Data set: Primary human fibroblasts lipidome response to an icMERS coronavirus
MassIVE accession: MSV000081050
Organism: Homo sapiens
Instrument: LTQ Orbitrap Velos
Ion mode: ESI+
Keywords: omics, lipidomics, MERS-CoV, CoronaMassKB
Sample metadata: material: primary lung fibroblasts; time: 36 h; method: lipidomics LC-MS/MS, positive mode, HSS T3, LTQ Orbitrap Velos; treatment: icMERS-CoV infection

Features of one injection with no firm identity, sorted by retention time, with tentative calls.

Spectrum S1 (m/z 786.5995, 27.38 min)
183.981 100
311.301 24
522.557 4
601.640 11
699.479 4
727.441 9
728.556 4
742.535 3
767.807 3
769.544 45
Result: Ion formula probably C44H85NO8P+.

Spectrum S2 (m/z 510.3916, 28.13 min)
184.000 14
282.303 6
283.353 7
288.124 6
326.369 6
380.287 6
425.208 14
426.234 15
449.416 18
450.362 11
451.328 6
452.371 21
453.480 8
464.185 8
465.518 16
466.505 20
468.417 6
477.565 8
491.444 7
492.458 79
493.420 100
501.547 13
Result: Ion formula probably C26H57NO6P+. Much of the strong signal is not assigned to this ion.

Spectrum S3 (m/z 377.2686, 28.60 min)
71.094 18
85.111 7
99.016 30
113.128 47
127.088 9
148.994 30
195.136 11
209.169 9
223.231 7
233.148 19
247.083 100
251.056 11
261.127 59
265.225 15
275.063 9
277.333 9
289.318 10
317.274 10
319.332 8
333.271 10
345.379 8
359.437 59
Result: Ion formula probably C23H37O4+. This scan alone may not settle the call. Much of the strong signal is not assigned to this ion.

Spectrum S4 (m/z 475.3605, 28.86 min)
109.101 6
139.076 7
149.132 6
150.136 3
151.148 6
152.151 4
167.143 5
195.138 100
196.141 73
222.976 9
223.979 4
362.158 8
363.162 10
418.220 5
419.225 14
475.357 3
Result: By mass alone: 151.148 C11H19+, 149.132 C11H17+, 139.076 C8H11O2+, 109.101 C8H13+. Formula: undetermined. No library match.

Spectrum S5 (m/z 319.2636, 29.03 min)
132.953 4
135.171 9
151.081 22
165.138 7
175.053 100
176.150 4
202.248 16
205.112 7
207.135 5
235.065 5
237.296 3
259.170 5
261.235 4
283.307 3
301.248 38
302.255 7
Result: Ion formula probably C21H35O2+.

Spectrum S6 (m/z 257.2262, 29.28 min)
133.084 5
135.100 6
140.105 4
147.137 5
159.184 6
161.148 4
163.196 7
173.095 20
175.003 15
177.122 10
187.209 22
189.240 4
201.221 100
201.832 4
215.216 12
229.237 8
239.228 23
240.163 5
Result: Composition C19H29+; not identified further. This scan alone may not settle the call. Much of the strong signal is not assigned to this ion.

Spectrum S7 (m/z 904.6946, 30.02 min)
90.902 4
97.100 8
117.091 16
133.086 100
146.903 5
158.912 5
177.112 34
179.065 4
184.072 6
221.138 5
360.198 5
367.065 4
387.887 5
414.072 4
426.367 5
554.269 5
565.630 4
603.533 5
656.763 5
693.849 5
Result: Likely formula C46H94O15 ([M+NH4]+, ion C46H98NO15+). Estimated probability 0.83.
Candidates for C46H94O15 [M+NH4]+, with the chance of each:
CCCCCCCCCCCCCCCCCCOCCOCCOCCOCCOCCOCCOCCOCCOCCOCCOCCOCCOCCOCCO 0.51
none of these 0.49
Annotated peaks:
565.630 C39H81O+
221.138 C10H21O5+
177.112 C8H17O4+
133.086 C6H13O3+
117.091 C6H13O2+
97.100 C7H13+

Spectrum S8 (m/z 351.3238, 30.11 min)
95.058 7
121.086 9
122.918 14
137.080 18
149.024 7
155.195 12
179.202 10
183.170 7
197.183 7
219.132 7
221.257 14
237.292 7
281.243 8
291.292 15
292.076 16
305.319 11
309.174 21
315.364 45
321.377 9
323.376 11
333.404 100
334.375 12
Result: Mass differences fit CH2O2 to 305.319. By mass alone: 121.086 C5H13O3+. Formula: undetermined. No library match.

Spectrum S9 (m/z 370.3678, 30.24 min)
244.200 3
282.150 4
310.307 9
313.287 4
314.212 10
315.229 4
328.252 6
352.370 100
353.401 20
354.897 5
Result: Ion formula probably C23H48NO2+. Much of the strong signal is not assigned to this ion.

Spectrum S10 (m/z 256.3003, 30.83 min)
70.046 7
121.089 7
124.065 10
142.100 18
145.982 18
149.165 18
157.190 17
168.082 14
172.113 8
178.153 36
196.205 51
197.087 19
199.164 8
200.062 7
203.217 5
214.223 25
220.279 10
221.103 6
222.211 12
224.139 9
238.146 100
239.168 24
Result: Ion formula probably C17H38N+. This scan alone may not settle the call. Much of the strong signal is not assigned to this ion.

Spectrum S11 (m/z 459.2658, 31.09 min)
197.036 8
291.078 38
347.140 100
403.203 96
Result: Ion formula probably C27H40O4P+. Estimated probability 0.54.
Annotated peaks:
403.203 C23H32O4P+ (loss of C4H8)
347.140 C19H24O4P+ (loss of C8H16)
291.078 C15H16O4P+ (loss of C12H24)
197.036 C9H10O3P+

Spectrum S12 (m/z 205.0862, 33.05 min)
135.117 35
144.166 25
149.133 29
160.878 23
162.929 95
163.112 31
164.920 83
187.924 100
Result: Formula: undetermined. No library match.

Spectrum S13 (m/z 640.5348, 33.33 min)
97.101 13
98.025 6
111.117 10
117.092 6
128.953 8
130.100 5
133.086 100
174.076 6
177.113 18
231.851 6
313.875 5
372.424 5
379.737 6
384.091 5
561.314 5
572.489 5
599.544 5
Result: Ion formula probably C34H74NO9+. The call may need more than this one scan. Estimated probability 0.57.
Candidates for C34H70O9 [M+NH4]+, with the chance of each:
CCCCCCCCCCCCCCCCCCOCCOCCOCCOCCOCCOCCOCCOCCO 0.21
none of these 0.79
Annotated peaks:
572.489 C33H66NO6+ (loss of CH8O3)
174.076 C7H12NO4+
111.117 C8H15+
97.101 C7H13+

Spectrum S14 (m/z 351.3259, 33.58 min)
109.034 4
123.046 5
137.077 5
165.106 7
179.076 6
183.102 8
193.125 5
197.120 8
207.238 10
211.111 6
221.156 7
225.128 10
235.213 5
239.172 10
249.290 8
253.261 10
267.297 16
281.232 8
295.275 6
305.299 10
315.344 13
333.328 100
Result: Composition C23H43O2+; not identified further. This scan alone may not settle the call. Much of the strong signal is not assigned to this ion.

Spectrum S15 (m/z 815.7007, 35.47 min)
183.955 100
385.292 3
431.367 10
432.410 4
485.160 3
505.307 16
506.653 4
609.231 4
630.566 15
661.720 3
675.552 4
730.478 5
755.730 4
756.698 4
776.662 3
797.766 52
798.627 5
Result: Ion formula probably C47H96N2O6P+.
